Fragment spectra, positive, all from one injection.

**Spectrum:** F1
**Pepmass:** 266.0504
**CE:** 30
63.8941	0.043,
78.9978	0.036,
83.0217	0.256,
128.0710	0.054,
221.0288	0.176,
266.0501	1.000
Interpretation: Neutral losses: CH3NO to 221.0288. Low-mass fragments fit 128.0710 C6H10NO2+. It comes off at 4.7 min.

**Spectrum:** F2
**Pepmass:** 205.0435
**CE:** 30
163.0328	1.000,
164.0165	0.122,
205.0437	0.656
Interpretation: Ion C10H9N2OS+, likely [M+H]+ of C10H8N2OS; structure open. This scan alone may not settle the call. (p = 0.73). It comes off at 4.7 min.
Assigned peaks: 163.0328 C8H7N2S+ loss of C2H2O; 164.0165 C8H6NOS+ loss of C2H3N; 205.0437 C10H9N2OS+ (precursor)

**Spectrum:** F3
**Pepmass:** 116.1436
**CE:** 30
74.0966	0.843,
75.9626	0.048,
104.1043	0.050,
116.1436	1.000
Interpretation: Ion C7H18N+, likely [M+H]+ of C7H17N; structure open. Class: Organonitrogen compounds. (p = 0.90). It comes off at 4.7 min.
Structure candidates for C7H17N [M+H]+, most likely first: CCCN(CC)CC (0.27); Heptylamine, CCCCCCCN (0.08); N-methyl-N-propan-2-ylpropan-2-amine, CC(C)N(C)C(C)C (0.04); other (0.61)
Assigned peaks: 74.0966 C4H12N+ loss of C3H6; 116.1436 C7H18N+ (precursor)

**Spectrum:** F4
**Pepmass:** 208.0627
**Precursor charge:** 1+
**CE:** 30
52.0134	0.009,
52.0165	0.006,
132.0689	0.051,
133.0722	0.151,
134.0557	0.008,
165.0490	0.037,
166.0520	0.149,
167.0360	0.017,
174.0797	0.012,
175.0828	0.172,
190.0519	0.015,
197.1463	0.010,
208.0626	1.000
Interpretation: Ion formula C10H11N2OS+; adduct and structure open. What was isolated is the M+1 isotope of that ion. It comes off at 4.7 min.

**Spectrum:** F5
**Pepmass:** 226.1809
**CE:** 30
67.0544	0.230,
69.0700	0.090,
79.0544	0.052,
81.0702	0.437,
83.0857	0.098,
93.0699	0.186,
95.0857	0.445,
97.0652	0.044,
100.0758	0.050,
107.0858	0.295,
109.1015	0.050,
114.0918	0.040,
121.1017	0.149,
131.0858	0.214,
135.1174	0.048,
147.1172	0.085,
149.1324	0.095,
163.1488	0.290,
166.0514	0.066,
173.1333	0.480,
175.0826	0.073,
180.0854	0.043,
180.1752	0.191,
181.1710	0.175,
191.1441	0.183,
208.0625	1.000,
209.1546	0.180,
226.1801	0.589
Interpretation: Best ion formula, uncertain: C13H24NO2+. (p = 0.56). It comes off at 4.7 min.
Assigned peaks: 67.0544 C5H7+; 69.0700 C5H9+; 79.0544 C6H7+; 81.0702 C6H9+; 83.0857 C6H11+; 93.0699 C7H9+; 95.0857 C7H11+; 97.0652 C6H9O+; 100.0758 C5H10NO+; 107.0858 C8H11+; 109.1015 C8H13+; 114.0918 C6H12NO+; 121.1017 C9H13+; 131.0858 C10H11+ loss of C3H13NO2; 135.1174 C10H15+ loss of C3H9NO2; 147.1172 C11H15+ loss of C2H9NO2; 149.1324 C11H17+ loss of C2H7NO2; 163.1488 C12H19+ loss of CH5NO2; 173.1333 C13H17+ loss of 2 H2O + NH3; 180.1752 C12H22N+ loss of CH2O2; 191.1441 C13H19O+ loss of H2O + NH3; 209.1546 C13H21O2+ loss of NH3; 226.1801 C13H24NO2+ (precursor)

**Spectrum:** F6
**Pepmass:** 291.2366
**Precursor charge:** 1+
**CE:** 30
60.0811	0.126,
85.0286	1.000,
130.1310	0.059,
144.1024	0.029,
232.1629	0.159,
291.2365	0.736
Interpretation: Neutral losses: C3H9N to 232.1629. Low-mass fragments fit 85.0286 C4H5O2+, 60.0811 C3H10N+. Possible markers: 85.0286 (the acylcarnitine marker). It comes off at 4.8 min.

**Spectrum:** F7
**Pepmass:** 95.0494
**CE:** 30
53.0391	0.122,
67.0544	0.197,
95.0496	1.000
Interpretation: Ion C6H7O+, likely [M+H]+ of C6H6O; structure open. (p = 0.86). It comes off at 4.8 min.
Structure candidates for C6H6O [M+H]+, most likely first: Phenol, Oc1ccccc1 (0.41); bicyclo[2.2.0]hex-5-en-2-one, O=C1CC2C=CC12 (0.04); other (0.55)
Assigned peaks: 53.0391 C4H5+ loss of C2H2O; 67.0544 C5H7+ loss of CO; 95.0496 C6H7O+ (precursor)

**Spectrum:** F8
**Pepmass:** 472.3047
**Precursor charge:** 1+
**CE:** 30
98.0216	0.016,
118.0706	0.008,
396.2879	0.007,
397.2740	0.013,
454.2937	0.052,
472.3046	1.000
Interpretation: [M+Na]+ of C26H43NO5; best candidate, uncertain: glycodeoxycholic acid, CC(CCC(=O)NCC(=O)O)C1CCC2C3CCC4CC(O)CCC4(C)C3CC(O)C12C. Class: Steroids and steroid derivatives. (p = 0.55). It comes off at 4.8 min.
Structure candidates for C26H43NO5 [M+Na]+, most likely first: glycodeoxycholic acid, CC(CCC(=O)NCC(=O)O)C1CCC2C3CCC4CC(O)CCC4(C)C3CC(O)C12C (0.55); Glycoursodeoxycholic acid, CC(CCC(=O)NCC(=O)O)C1CCC2C3C(O)CC4CC(O)CCC4(C)C3CCC12C (0.07); Glycohyodeoxycholic acid, CC(CCC(=O)NCC(=O)O)C1CCC2C3CC(O)C4CC(O)CCC4(C)C3CCC12C (0.04); other (0.34)
Assigned peaks: 98.0216 C2H5NNaO2+; 396.2879 C24H39NNaO2+ loss of C2H4O3; 397.2740 C26H37O3+ loss of H6NNaO2; 454.2937 C26H41NNaO4+ loss of H2O; 472.3046 C26H43NNaO5+ (precursor)

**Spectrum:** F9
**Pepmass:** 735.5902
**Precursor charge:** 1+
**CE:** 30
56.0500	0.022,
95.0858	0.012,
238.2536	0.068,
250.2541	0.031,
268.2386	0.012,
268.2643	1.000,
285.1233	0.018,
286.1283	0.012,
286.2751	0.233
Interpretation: Tentative formulas, best first: C43H79N2O7+, score 0.88. Under C43H79N2O7+: main product ions: 286.2751 C17H36NO2+, 268.2643 C17H34NO+, 238.2536 C16H32N+. It comes off at 4.8 min.

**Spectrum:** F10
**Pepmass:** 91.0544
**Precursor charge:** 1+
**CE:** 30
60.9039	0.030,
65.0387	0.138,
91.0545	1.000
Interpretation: Ion formula C7H7+; adduct and structure open. This scan alone may not settle the call. (p = 0.93). It comes off at 4.8 min.
Assigned peaks: 65.0387 C5H5+ loss of C2H2; 91.0545 C7H7+ (precursor)

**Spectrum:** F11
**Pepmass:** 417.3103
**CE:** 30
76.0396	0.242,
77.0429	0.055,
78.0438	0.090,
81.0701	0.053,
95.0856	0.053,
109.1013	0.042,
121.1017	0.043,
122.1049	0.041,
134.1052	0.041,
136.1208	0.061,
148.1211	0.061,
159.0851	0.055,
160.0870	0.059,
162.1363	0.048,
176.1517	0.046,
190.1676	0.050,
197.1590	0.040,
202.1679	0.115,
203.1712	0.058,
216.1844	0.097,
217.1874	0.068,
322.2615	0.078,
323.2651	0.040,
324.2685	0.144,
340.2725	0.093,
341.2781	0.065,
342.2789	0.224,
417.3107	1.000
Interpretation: Neutral losses: C2H5NO2 to 342.2789. Low-mass fragments fit 160.0870 C9H10N3+, 121.1017 C9H13+, 109.1013 C8H13+, 95.0856 C7H11+, 81.0701 C6H9+, 76.0396 C2H6NO2+. It comes off at 4.9 min.

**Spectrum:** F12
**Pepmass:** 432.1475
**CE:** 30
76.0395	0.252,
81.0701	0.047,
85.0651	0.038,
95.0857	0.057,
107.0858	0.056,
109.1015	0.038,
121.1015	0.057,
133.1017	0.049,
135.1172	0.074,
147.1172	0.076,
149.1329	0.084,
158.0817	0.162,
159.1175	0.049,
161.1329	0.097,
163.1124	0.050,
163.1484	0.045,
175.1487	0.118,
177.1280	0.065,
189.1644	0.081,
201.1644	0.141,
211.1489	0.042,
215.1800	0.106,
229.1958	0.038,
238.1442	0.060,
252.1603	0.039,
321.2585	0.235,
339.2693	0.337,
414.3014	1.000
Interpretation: Low-mass fragments fit 161.1329 C12H17+, 158.0817 C7H12NO3+, 149.1329 C11H17+, 147.1172 C11H15+, 135.1172 C10H15+, 121.1015 C9H13+, 107.0858 C8H11+, 95.0857 C7H11+, 76.0395 C2H6NO2+. The spectrum may be mixed. It comes off at 4.9 min.

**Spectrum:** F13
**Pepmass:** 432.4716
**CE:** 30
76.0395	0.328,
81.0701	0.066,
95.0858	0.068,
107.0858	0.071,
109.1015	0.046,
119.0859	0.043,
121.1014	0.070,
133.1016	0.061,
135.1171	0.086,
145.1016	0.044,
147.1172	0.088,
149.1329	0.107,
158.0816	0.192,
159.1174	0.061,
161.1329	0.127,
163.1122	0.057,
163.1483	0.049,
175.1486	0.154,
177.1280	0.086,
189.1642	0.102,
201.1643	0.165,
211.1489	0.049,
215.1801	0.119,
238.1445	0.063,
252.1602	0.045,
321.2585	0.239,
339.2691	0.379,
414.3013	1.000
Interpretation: Low-mass fragments fit 163.1122 C11H15O+, 161.1329 C12H17+, 159.1174 C12H15+, 158.0816 C7H12NO3+, 149.1329 C11H17+, 147.1172 C11H15+, 135.1171 C10H15+, 133.1016 C10H13+, 121.1014 C9H13+, 107.0858 C8H11+, 95.0858 C7H11+, 81.0701 C6H9+, 76.0395 C2H6NO2+. The spectrum may be mixed. It comes off at 4.9 min.

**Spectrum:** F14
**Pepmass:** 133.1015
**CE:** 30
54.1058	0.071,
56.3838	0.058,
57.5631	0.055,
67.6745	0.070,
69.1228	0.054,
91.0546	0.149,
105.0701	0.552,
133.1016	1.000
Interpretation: Ion formula C10H13+; adduct and structure open. (p = 1.00). It comes off at 4.9 min.
Structure candidates for C10H14O [M+H-H2O]+, most likely first: Cuminyl alcohol, CC(C)c1ccc(CO)cc1 (0.16); 2-Methyl-1-phenylpropan-2-ol, CC(C)(O)Cc1ccccc1 (0.04); other (0.80)
Assigned peaks: 91.0546 C7H7+ loss of C3H6; 105.0701 C8H9+ loss of C2H4; 133.1016 C10H13+ (precursor)

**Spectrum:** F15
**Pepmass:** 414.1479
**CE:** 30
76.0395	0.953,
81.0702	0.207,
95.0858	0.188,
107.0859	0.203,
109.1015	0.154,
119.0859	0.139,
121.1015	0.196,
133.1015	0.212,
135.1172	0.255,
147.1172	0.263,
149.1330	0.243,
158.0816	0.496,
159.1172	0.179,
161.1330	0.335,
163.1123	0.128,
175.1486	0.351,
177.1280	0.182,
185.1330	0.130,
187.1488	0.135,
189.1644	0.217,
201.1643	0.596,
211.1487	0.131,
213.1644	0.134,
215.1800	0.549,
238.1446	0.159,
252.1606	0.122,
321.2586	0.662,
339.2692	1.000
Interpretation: Low-mass fragments fit 163.1123 C11H15O+, 161.1330 C12H17+, 159.1172 C12H15+, 158.0816 C7H12NO3+, 149.1330 C11H17+, 147.1172 C11H15+, 135.1172 C10H15+, 133.1015 C10H13+, 121.1015 C9H13+, 119.0859 C9H11+, 109.1015 C8H13+, 107.0859 C8H11+, 95.0858 C7H11+, 81.0702 C6H9+, 76.0395 C2H6NO2+. The spectrum may be mixed. It comes off at 4.9 min.

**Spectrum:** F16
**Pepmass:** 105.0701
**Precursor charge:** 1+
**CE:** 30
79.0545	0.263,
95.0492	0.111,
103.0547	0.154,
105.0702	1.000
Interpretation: Ion formula C8H9+; adduct and structure open. It comes off at 4.9 min.

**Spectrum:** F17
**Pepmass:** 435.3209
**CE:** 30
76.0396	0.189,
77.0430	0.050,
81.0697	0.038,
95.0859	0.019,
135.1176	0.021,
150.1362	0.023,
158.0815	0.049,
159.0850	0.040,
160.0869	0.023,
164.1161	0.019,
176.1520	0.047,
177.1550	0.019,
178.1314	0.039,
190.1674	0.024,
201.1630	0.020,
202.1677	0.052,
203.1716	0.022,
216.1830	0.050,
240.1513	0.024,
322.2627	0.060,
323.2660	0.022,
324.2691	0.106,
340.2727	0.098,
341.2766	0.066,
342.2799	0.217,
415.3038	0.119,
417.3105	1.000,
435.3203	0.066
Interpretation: Neutral losses: H2O to 417.3105. Low-mass fragments fit 76.0396 C2H6NO2+. Tentative formulas, best first: C23H44N2NaO4+, score 0.18. It comes off at 4.9 min.

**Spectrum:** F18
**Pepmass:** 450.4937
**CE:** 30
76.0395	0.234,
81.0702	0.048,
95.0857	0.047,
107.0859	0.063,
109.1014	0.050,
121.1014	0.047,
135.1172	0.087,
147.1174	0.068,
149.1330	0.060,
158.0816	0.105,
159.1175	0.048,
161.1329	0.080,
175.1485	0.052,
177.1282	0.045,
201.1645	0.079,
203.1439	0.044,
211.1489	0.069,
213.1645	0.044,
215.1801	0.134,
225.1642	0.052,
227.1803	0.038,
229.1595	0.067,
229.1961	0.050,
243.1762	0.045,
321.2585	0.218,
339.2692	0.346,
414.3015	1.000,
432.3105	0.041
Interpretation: Low-mass fragments fit 161.1329 C12H17+, 158.0816 C7H12NO3+, 149.1330 C11H17+, 147.1174 C11H15+, 135.1172 C10H15+, 109.1014 C8H13+, 107.0859 C8H11+, 76.0395 C2H6NO2+. The spectrum may be mixed. It comes off at 5.0 min.

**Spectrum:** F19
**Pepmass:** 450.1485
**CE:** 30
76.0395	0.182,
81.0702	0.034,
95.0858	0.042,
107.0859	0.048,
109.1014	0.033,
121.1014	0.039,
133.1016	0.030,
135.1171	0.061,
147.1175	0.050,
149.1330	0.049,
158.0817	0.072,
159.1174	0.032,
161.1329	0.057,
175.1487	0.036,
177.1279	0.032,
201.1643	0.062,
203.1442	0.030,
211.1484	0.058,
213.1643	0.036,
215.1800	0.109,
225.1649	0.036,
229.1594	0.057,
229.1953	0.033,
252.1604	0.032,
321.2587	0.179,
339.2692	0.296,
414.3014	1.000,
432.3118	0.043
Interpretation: Low-mass fragments fit 161.1329 C12H17+, 158.0817 C7H12NO3+, 135.1171 C10H15+, 76.0395 C2H6NO2+. The spectrum may be mixed. It comes off at 5.0 min.

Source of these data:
Species: Homo sapiens
Acquired on: Thermo Q Exactive Plus Orbitrap
Time: time point 20
Material: jejunum lumen supernatant
Method: HILIC, positive mode
Sample metadata: factor: Time point 20
Project: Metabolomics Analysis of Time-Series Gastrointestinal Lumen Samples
